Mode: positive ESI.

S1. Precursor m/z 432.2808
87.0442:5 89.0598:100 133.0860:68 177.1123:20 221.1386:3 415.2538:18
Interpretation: Likely Nonaethylene glycol, OCCOCCOCCOCCOCCOCCOCCOCCOCCO (C18H38O10, [M+NH4]+). Likely class: Organooxygen compounds. Retention time: 2.1 min.
Ranked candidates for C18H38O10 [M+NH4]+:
Nonaethylene glycol, OCCOCCOCCOCCOCCOCCOCCOCCOCCO 0.88
something else 0.12
Annotated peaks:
87.0442 C4H7O2+
89.0598 C4H9O2+
133.0860 C6H13O3+
177.1123 C8H17O4+
415.2538 C18H39O10+ (loss of NH3)

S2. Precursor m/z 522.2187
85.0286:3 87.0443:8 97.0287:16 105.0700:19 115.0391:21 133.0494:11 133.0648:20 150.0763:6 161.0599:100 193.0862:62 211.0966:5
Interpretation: [M+NH4]+ of C22H32O13; a weak lead is COc1cc(C=CCO)cc(OC)c1OC1OC(CO)C(O)C(O)C1OC1OCC(O)(CO)C1O or something close to it. Likely class: Organooxygen compounds. Retention time: 1.8 min.
Ranked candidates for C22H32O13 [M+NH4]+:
Tinosinen, COc1cc(C=CCO)cc(OC)c1OC1OC(CO)C(O)C(OC2OCC(O)(CO)C2O)C1O 0.28
COc1cc(C=CCO)cc(OC)c1OC1OC(CO)C(O)C(O)C1OC1OCC(O)(CO)C1O 0.19
COc1cc(C=CCO)cc(OC2OC(CO)C(O)C(O)C2OC2OCC(O)(CO)C2O)c1OC 0.05
COc1cc(C=CCO)cc(OC)c1OC1OCC(O)(COC2OC(CO)C(O)C(O)C2O)C1O 0.05
COc1cc(C=CCO)cc(OC)c1OC1OC(COC2OCC(O)(CO)C2O)C(O)C(O)C1O 0.05
something else 0.38
Annotated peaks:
87.0443 C4H7O2+
97.0287 C5H5O2+
105.0700 C8H9+
115.0391 C5H7O3+
133.0494 C5H9O4+
133.0648 C9H9O+
150.0763 C5H12NO4+
161.0599 C10H9O2+
193.0862 C11H13O3+
211.0966 C11H15O4+

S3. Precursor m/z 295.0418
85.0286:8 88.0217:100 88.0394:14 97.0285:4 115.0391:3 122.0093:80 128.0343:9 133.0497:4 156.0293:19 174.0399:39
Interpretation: Ion formula probably C9H15N2O5S2+. This ion alone may not settle the call. Retention time: 2.0 min.
Annotated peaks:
85.0286 C4H5O2+
88.0217 C3H6NS+
88.0394 C3H6NO2+
128.0343 C5H6NO3+ (loss of C4H9NO2S2)
133.0497 C5H9O4+ (loss of C4H6N2OS2)
156.0293 C6H6NO4+ (loss of C3H9NOS2)

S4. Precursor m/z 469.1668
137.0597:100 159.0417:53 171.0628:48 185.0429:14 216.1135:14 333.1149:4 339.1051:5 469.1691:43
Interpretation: [M+Na]+ of C20H30O11; probably CCC(C)(O)C(O)C(=O)OCc1ccc(OC2OC(CO)C(O)C(O)C2O)c(OC)c1 or a near isomer. Likely class: Organooxygen compounds. Retention time: 2.1 min.
Ranked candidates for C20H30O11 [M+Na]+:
CCC(C)(O)C(O)C(=O)OCc1ccc(OC2OC(CO)C(O)C(O)C2O)c(OC)c1 0.23
something else 0.77
Annotated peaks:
137.0597 C8H9O2+
159.0417 C8H8NaO2+
171.0628 C6H12NaO4+
185.0429 C6H10NaO5+
333.1149 C12H22NaO9+ (loss of C8H8O2)
339.1051 C14H20NaO8+ (loss of C6H10O3)
469.1691 precursor

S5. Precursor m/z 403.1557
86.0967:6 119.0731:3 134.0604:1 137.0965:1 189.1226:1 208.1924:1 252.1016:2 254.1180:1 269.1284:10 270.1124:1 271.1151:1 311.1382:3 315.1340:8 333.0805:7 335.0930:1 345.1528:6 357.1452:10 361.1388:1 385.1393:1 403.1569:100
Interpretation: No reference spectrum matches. No formula scored well. By mass alone: 137.0965 C9H13O+, 86.0967 C5H12N+. Commonly read as 86.0967 (leucine or isoleucine immonium), though other structures fit. Retention time: 1.8 min.

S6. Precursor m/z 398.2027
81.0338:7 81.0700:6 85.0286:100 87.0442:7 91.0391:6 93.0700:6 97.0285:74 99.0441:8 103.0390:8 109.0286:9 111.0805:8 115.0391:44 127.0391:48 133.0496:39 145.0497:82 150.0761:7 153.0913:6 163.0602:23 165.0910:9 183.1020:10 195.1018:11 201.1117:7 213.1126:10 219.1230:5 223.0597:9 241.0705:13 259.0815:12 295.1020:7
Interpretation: [M+NH4]+ of C16H28O10; a weak lead is C=C(C)CCOC1OC(COC2OCC(O)C(O)C2O)C(O)C(O)C1O or something close to it. Retention time: 1.7 min.
Ranked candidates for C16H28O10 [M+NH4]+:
C=C(C)CCOC1OC(COC2OCC(O)C(O)C2O)C(O)C(O)C1O 0.08
C=C(C)CCOC1OC(COC2OC(CO)C(O)C2O)C(O)C(O)C1O 0.05
CCC=CCOC1OC(COC2OCC(O)C(O)C2O)C(O)C(O)C1O 0.05
something else 0.82
Annotated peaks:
81.0338 C5H5O+
81.0700 C6H9+
85.0286 C4H5O2+
87.0442 C4H7O2+
91.0391 C3H7O3+
93.0700 C7H9+
97.0285 C5H5O2+
99.0441 C5H7O2+
103.0390 C4H7O3+
109.0286 C6H5O2+
111.0805 C7H11O+
115.0391 C5H7O3+
127.0391 C6H7O3+
133.0496 C5H9O4+
145.0497 C6H9O4+
150.0761 C5H12NO4+
153.0913 C9H13O2+
163.0602 C6H11O5+
165.0910 C10H13O2+
183.1020 C10H15O3+
195.1018 C11H15O3+
201.1117 C10H17O4+ (loss of C6H15NO6)
213.1126 C11H17O4+ (loss of C5H15NO6)
219.1230 C10H19O5+ (loss of C6H13NO5)
295.1020 C11H19O9+ (loss of C5H13NO)

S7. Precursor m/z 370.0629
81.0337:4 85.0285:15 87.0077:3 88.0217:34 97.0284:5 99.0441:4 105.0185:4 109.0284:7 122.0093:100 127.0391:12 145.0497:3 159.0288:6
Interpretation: C12H20NO8S2+; most likely C12H19NO8S2 as [M+H]+. No structure assigned. Retention time: 1.7 min.
Ranked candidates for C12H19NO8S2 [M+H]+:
CN(C)C(=S)SC1OC(COC(=O)CC(=O)O)C(O)C(O)C1O (in silico) 0.17
something else 0.83
Annotated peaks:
85.0285 C4H5O2+
88.0217 C3H6NS+
97.0284 C5H5O2+
105.0185 C3H5O4+
109.0284 C6H5O2+
127.0391 C6H7O3+
159.0288 C6H7O5+

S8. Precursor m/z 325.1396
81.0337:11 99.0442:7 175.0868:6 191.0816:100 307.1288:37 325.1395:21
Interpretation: Likely Quinoxalinedione + 2Methyl +, Cc1cc2[nH]c(=O)c(=O)n(CC(O)C(O)C(O)CO)c2cc1C (C15H20N2O6, [M+H]+). Likely class: Diazanaphthalenes. Retention time: 2.0 min.
Ranked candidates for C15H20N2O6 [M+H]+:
Quinoxalinedione + 2Methyl +, Cc1cc2[nH]c(=O)c(=O)n(CC(O)C(O)C(O)CO)c2cc1C 0.84
something else 0.16
Annotated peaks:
81.0337 C5H5O+
99.0442 C5H7O2+
175.0868 C10H11N2O+ (loss of C5H10O5)
191.0816 C10H11N2O2+ (loss of C5H10O4)
307.1288 C15H19N2O5+ (loss of H2O)
325.1395 precursor

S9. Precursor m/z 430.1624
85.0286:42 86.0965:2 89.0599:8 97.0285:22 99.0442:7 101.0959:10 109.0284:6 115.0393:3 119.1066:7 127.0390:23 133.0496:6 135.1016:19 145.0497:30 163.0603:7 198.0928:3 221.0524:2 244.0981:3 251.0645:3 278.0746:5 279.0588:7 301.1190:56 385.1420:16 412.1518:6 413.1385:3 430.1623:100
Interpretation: [M+Na]+ of C16H29N3O7S; a weak lead is CCCCCC(O)SCC(NC(=O)CCC(N)C(=O)O)C(=O)NCC(=O)O or something close to it. Likely class: Carboxylic acids and derivatives. Retention time: 1.9 min.
Annotated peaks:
85.0286 C4H5O2+
86.0965 C5H12N+
89.0599 C4H9O2+
97.0285 C5H5O2+
99.0442 C5H7O2+
101.0959 C6H13O+
109.0284 C6H5O2+
115.0393 C5H7O3+
119.1066 C6H15O2+
127.0390 C6H7O3+
133.0496 C5H9O4+
135.1016 C6H15O3+
145.0497 C6H9O4+
163.0603 C6H11O5+
198.0928 C8H17NNaOS+
251.0645 C9H12N2NaO5+ (loss of C7H17NO2S)
301.1190 C11H22N2NaO4S+ (loss of C5H7NO3)
385.1420 C15H26N2NaO6S+ (loss of CH3NO)
412.1518 C16H27N3NaO6S+ (loss of H2O)
430.1623 precursor

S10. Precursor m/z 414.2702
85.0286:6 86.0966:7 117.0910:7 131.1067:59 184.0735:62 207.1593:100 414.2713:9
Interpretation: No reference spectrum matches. No formula scored well. By mass alone: 131.1067 C7H15O2+, 117.0910 C6H13O2+, 86.0966 C5H12N+, 85.0286 C4H5O2+. Retention time: 2.1 min.

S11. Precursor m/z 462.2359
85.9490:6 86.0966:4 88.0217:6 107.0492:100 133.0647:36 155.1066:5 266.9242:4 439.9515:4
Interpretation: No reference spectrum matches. Tentative formulas, best first: C21H36NO10+ (score 0.13, explains 69%). By mass alone: 107.0492 C7H7O+. Retention time: 1.9 min.

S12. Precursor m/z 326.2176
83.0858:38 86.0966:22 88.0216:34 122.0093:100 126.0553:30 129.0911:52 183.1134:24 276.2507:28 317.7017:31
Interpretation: Ion formula probably C14H32NO7+. This ion alone may not settle the call. Retention time: 1.9 min.
Annotated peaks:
83.0858 C6H11+
86.0966 C5H12N+
122.0093 C2H4NO5+
126.0553 C6H8NO2+
129.0911 C7H13O2+ (loss of C7H19NO5)

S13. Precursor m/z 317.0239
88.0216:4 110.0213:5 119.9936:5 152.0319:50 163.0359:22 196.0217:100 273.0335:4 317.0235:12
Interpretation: Ion formula probably C9H14N2NaO5S2+. Likely class: Carboxylic acids and derivatives. Retention time: 1.9 min.
Annotated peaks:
88.0216 C3H6NS+
110.0213 C3H5NNaO2+
152.0319 C5H7NNaO3+ (loss of C4H7NO2S2)
273.0335 C8H14N2NaO3S2+ (loss of CO2)
317.0235 precursor

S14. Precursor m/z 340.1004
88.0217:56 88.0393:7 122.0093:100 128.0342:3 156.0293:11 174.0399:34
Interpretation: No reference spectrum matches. Tentative formulas, best first: C11H22N3O5S2+ (score 0.64, explains 100%). If right, neutral C11H21N3O5S2, [M+H]+. Under C11H22N3O5S2+: assigned ions: 156.0293 C6H6NO4+, 88.0393 C3H6NO2+, 88.0217 C3H6NS+. Retention time: 1.9 min.

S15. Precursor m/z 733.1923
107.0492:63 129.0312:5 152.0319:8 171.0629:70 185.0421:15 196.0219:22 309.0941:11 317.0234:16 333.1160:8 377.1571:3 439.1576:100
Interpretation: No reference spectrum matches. Tentative formulas, best first: C27H38N2NaO20+ (score 0.13, explains 97%). By mass alone: 107.0492 C7H7O+. Retention time: 1.9 min.

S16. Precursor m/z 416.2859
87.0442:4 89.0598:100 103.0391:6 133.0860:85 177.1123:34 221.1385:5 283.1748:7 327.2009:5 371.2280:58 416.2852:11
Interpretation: C18H42NO9+; most likely C18H38O9 as [M+NH4]+. No structure assigned. Retention time: 2.0 min.
Ranked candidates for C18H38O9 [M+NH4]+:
3,6,9,12,15,18,21,24-octaoxahexacosan-1-ol, CCOCCOCCOCCOCCOCCOCCOCCOCCO 0.41
something else 0.59
Annotated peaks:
89.0598 C4H9O2+
103.0391 C4H7O3+
133.0860 C6H13O3+
177.1123 C8H17O4+
221.1385 C10H21O5+ (loss of C8H21NO4)
283.1748 C12H27O7+ (loss of C6H15NO2)
327.2009 C14H31O8+ (loss of C4H11NO)
371.2280 C16H35O9+ (loss of C2H7N)
416.2852 precursor

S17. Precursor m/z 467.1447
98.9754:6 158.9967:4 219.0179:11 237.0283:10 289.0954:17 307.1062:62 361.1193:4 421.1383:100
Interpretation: Reads as metal adduct ion. Retention time: 2.0 min.

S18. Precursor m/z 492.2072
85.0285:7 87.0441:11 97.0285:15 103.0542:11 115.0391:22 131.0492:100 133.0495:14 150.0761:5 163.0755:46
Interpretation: [M+NH4]+ of C21H30O12; a weak lead is COc1cc(C=CCO)ccc1OC1OC(COC2OCC(O)(CO)C2O)C(O)C(O)C1O or something close to it. Retention time: 1.7 min.
Ranked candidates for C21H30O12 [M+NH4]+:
COc1cc(C=CCO)ccc1OC1OC(CO)C(O)C(OC2OCC(O)(CO)C2O)C1O 0.06
COc1cc(C=CCOC2OC(COC3OCC(O)(CO)C3O)C(O)C(O)C2O)ccc1O 0.04
COc1cc(C=CCO)ccc1OC1OC(COC2OCC(O)(CO)C2O)C(O)C(O)C1O 0.04
something else 0.86
Annotated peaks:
85.0285 C4H5O2+
87.0441 C4H7O2+
97.0285 C5H5O2+
103.0542 C8H7+
115.0391 C5H7O3+
131.0492 C9H7O+
133.0495 C5H9O4+
150.0761 C5H12NO4+
163.0755 C10H11O2+

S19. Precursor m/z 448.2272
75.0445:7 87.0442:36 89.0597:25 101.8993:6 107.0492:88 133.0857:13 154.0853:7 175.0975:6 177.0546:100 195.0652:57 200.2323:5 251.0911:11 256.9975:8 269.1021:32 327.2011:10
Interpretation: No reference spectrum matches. No formula scored well. By mass alone: 133.0857 C6H13O3+, 107.0492 C7H7O+, 89.0597 C4H9O2+, 87.0442 C4H7O2+, 75.0445 C3H7O2+. Commonly read as 89.0597 (polyethylene glycol unit), though other structures fit. Retention time: 1.9 min.

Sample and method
Source: Cucumis melo
Instrument: Q Exactive
Preparation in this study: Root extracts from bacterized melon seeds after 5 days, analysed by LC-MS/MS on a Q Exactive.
Sample metadata: material: seed root; time: 5 days; setting: root position: inicio; treatment: uninoculated control
Title: Bacterized roots 3
Repository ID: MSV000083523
